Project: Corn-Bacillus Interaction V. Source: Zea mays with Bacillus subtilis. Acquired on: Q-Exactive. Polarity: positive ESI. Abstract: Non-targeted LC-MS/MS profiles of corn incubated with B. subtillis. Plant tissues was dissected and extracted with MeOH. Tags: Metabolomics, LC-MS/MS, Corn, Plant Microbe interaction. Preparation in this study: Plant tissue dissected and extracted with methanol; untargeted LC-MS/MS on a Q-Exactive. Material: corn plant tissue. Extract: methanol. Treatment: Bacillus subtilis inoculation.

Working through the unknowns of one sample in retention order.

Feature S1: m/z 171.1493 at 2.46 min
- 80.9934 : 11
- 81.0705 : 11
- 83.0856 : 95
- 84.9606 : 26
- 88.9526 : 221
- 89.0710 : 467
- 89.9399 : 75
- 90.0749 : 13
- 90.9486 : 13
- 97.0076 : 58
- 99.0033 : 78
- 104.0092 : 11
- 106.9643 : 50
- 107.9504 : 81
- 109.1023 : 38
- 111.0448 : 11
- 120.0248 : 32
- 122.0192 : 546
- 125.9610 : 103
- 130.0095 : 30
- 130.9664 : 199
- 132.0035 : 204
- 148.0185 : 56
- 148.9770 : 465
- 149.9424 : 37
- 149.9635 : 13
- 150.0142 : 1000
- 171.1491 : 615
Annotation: Ion formula probably C9H19N2O+. Another ion of the same compound would help confirm this. Some main peaks are unassigned, so the spectrum may be mixed.

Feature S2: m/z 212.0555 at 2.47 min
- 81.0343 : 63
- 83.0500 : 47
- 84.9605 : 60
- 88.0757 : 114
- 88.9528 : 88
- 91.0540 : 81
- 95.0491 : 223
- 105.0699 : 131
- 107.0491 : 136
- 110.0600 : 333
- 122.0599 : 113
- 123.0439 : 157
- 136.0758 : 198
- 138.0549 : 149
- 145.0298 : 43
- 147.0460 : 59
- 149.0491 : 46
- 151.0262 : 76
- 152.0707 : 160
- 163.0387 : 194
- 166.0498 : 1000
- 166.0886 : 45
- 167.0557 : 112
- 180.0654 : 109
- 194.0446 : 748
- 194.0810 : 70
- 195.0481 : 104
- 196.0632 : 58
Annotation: Losses from the precursor: H2O to 194.0446, CH2O2 to 166.0498, C2H2O3 to 138.0549. Tentatively DIMBOA, COc1ccc2c(c1)OC(O)C(=O)N2O (C9H9NO5, [M+H]+). Class: Benzoxazines. Estimated probability 0.65.
Possible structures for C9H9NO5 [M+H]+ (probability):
- 0.65 DIMBOA, COc1ccc2c(c1)OC(O)C(=O)N2O
- 0.05 N-hydroxy-N-(2-hydroxy-4-methoxyphenyl)-2-oxoacetamide, COc1ccc(N(O)C(=O)C=O)c(O)c1
- 0.04 4-hydroxy-7-methoxy-4-oxido-1,4-benzoxazin-4-ium-2-ol, COc1ccc2c(c1)OC(O)=C[N+]2([O-])O
- 0.26 none of these

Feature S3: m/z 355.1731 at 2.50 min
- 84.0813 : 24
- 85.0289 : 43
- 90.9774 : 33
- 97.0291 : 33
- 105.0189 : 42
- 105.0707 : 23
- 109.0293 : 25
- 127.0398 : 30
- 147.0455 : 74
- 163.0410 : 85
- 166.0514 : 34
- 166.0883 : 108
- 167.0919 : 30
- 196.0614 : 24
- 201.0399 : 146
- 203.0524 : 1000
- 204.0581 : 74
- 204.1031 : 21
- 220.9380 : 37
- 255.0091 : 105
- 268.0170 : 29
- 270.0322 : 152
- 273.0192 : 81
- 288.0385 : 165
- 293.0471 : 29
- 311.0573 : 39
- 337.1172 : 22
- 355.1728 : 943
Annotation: Ion formula probably C16H28NaO7+. Estimated probability 0.61.
Possible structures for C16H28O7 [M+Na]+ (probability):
- 0.15 CC(C)C1(OC2OC(CO)C(O)C(O)C2O)CC=C(CO)CC1
- 0.85 none of these

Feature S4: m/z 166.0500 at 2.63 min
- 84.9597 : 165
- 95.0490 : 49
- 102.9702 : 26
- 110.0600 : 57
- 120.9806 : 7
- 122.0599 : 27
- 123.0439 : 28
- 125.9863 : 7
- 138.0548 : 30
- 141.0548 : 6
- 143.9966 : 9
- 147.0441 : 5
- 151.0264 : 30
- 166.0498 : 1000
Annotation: Likely calcium adduct ion: CaC2H12N3O3+. Estimated probability 0.59.

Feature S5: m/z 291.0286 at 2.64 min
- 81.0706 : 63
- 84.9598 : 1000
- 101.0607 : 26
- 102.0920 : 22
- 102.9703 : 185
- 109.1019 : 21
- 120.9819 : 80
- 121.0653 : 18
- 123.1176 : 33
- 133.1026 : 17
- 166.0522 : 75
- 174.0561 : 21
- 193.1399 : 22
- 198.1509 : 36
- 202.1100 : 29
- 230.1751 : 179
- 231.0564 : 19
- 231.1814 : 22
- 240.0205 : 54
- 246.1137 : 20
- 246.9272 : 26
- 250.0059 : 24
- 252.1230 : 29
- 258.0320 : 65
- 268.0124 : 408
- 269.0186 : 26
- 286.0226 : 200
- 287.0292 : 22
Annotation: Likely calcium adduct ion: CaC11H11N2O5+. Estimated probability 0.65.

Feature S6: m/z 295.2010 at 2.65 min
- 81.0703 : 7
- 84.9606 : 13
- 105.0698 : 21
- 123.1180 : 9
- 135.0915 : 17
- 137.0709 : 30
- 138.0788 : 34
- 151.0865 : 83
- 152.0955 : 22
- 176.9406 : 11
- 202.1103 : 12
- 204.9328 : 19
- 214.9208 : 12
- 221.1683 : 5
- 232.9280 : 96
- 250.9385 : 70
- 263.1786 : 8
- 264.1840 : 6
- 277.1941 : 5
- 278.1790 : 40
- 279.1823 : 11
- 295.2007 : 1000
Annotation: Low-mass fragments fit 135.0915 C8H11N2+, 105.0698 C8H9+, 81.0703 C6H9+. Formula: undetermined. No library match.

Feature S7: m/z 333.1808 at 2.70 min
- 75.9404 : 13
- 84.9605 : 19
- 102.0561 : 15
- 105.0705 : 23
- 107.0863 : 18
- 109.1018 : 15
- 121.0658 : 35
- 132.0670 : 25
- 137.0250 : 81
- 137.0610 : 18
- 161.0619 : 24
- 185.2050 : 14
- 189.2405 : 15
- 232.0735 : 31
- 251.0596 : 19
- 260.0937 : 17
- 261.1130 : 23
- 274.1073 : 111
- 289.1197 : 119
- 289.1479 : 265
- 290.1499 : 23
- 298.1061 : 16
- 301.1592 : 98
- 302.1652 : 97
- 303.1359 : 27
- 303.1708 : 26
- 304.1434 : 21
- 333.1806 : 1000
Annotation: Losses from the precursor: C3H9N to 274.1073. Ion formula probably C18H25N2O4+. Another ion of the same compound would help confirm this.

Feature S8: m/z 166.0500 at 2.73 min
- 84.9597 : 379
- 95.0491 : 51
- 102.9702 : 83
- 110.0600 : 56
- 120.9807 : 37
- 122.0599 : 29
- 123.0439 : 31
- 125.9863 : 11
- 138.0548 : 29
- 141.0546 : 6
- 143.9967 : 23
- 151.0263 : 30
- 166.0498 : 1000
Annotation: Likely calcium adduct ion: CaC2H12N3O3+. Estimated probability 0.59.

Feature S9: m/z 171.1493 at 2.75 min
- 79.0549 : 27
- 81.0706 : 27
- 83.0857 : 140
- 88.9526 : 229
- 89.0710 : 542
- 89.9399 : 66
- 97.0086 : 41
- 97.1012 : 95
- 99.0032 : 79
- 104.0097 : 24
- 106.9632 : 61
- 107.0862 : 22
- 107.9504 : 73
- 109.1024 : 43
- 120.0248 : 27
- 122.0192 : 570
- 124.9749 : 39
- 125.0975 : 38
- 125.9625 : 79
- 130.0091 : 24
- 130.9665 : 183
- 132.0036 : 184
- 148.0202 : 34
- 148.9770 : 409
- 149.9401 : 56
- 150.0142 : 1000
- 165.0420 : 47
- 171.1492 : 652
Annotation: Ion formula probably C9H19N2O+. May be an in-source fragment. Some main peaks are unassigned, so the spectrum may be mixed.

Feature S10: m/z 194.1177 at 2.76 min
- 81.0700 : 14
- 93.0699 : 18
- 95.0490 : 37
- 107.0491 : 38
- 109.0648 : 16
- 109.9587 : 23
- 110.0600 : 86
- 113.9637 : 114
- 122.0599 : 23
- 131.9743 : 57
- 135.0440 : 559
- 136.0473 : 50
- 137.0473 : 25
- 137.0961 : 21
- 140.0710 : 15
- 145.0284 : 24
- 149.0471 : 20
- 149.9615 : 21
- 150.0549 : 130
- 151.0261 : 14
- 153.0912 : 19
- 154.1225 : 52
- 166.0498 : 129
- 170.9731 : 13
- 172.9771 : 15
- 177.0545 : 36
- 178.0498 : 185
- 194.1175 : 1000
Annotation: Losses from the precursor: C3H9N to 135.0440. Likely formula C11H15NO2 ([M+H]+, ion C11H16NO2+). Estimated probability 0.72.

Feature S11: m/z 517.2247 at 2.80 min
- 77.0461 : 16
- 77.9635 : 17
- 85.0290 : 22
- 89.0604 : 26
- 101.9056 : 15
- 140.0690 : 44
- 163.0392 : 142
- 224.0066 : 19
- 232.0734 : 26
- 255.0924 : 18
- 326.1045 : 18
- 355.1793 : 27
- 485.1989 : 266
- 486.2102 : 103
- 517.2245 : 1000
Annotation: Losses from the precursor: CH4O to 485.1989. Likely formula C22H38O12 ([M+Na]+, ion C22H38NaO12+). This scan alone may not settle the call. Estimated probability 0.78.

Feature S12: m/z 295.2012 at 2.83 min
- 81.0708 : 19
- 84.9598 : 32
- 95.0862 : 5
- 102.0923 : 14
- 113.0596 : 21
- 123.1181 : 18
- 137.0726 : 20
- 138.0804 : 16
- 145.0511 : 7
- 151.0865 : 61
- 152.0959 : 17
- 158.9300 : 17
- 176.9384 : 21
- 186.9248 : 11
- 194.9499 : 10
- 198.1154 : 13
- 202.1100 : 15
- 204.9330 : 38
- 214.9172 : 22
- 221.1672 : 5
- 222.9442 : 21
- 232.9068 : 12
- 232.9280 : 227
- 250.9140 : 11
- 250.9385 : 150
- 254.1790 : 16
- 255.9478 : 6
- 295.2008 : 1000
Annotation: Low-mass fragments fit 102.0923 C5H12NO+, 81.0708 C6H9+. Formula: undetermined. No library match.

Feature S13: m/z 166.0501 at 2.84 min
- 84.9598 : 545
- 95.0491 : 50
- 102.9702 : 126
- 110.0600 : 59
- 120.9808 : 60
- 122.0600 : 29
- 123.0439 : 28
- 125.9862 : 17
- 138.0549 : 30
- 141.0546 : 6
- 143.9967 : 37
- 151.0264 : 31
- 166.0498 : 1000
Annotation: Likely calcium adduct ion: CaC2H12N3O3+. Estimated probability 0.59.

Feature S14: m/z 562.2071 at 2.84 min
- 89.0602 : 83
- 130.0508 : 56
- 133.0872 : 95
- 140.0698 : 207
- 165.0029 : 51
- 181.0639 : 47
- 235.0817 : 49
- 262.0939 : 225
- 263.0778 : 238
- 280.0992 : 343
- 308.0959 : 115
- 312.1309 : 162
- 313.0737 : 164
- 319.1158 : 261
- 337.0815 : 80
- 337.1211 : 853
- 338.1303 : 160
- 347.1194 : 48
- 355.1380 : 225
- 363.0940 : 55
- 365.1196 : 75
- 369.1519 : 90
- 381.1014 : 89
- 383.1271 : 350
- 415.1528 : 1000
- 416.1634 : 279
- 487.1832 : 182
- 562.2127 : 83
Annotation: Low-mass fragments fit 130.0508 C5H8NO3+, 89.0602 C4H9O2+. Formula: undetermined. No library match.

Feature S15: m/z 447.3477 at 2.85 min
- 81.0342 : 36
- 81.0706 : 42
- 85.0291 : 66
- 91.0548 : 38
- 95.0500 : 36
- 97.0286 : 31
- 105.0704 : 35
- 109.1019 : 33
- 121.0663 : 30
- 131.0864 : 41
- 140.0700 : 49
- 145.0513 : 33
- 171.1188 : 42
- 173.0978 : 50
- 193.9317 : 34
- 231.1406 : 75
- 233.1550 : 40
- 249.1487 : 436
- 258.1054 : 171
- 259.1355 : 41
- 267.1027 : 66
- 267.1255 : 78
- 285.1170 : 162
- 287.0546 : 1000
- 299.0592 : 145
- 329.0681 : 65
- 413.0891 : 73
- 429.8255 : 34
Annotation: Ion formula probably C28H47O4+. This scan alone may not settle the call. Some main peaks are unassigned, so the spectrum may be mixed.

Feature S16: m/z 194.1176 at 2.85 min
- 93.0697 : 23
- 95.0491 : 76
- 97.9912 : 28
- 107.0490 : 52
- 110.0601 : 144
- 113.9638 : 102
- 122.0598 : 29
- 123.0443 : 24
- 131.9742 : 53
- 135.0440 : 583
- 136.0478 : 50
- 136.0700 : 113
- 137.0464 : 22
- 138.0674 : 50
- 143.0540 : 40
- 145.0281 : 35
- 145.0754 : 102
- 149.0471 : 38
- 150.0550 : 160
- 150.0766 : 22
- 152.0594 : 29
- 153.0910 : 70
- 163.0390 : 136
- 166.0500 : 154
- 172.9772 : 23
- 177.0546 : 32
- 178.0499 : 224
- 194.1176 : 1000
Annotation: Losses from the precursor: C3H9N to 135.0440. Ion formula probably C11H16NO2+. Estimated probability 0.79.

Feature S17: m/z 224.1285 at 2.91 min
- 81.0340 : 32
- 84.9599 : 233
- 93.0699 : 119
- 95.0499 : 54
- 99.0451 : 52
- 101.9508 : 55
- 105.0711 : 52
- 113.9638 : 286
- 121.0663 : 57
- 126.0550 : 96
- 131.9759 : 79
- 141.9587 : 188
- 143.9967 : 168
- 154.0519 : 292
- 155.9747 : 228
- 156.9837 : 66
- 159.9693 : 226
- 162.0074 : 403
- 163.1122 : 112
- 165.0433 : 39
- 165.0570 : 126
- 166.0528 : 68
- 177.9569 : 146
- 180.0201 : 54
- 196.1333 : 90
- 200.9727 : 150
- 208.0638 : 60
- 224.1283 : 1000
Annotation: Losses from the precursor: CO to 196.1333. Ion formula probably C12H18NO3+. This spectrum alone may not be enough to confirm it. Some main peaks are unassigned, so the spectrum may be mixed.

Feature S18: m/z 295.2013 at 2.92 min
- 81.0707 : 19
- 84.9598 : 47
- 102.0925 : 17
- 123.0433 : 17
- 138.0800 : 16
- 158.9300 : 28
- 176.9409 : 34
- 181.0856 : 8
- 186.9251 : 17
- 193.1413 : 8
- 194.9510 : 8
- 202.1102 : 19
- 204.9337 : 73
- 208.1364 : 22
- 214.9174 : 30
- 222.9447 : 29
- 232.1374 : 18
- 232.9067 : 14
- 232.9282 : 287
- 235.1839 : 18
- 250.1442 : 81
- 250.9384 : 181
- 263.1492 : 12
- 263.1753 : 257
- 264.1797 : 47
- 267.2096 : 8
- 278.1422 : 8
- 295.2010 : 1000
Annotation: Losses from the precursor: CH4O to 263.1753, C2H7N to 250.1442. Low-mass fragments fit 81.0707 C6H9+. Formula: undetermined. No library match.

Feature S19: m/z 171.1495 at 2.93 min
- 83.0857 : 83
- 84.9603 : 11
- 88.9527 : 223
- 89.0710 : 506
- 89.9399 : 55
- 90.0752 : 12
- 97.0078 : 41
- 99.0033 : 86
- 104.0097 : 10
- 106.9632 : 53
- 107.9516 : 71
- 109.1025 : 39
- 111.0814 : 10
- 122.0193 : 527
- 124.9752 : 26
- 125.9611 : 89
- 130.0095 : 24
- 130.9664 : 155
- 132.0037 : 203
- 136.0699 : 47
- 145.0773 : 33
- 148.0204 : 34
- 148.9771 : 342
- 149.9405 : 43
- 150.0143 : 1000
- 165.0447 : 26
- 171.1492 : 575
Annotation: Ion formula probably C9H19N2O+. This spectrum alone may not be enough to confirm it. Some main peaks are unassigned, so the spectrum may be mixed.
